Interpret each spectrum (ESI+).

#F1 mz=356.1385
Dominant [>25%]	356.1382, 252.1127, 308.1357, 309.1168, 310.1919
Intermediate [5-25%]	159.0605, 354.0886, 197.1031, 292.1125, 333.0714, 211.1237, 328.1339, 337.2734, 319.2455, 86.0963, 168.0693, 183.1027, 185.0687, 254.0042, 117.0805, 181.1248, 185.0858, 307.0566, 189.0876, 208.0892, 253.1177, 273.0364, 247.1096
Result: Losses from the precursor: CH4S to 308.1357. Fragments with one fitting formula: 86.0963 C5H12N+. Often a marker: 86.0963 (leucine or isoleucine immonium); isomers are possible. No formula scored well. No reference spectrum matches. Observed at 262 s.

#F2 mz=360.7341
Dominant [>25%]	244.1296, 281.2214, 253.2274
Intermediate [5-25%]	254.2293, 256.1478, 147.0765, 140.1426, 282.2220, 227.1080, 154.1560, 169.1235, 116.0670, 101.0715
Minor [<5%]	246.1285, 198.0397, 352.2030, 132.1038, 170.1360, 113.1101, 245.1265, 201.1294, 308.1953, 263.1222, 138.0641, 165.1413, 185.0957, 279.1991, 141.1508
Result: Fragments with one fitting formula: 140.1426 C9H18N+, 101.0715 C4H9N2O+. No formula scored well. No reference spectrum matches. Observed at 238 s.

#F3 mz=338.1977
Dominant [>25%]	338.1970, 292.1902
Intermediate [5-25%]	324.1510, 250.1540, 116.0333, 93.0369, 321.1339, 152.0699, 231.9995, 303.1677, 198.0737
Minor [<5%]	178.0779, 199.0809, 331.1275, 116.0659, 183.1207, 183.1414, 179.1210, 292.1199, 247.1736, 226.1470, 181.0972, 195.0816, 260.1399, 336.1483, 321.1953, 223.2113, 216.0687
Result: Tentative composition C18H28NO5+. A better scan would help confirm this. Observed at 246 s.

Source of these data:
Organism or sample type: Staphylococcus pasteuri
Acquired on: maXis
Study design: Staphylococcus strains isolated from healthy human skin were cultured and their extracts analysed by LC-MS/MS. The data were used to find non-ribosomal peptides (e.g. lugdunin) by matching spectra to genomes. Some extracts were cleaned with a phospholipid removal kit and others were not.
Run details: material: bacterial culture supernatant extract; setting: healthy human skin isolate; extract: methanol; medium: Tryptic Soy Broth
Dataset: Staphylococcus healthy skin isolates
Repository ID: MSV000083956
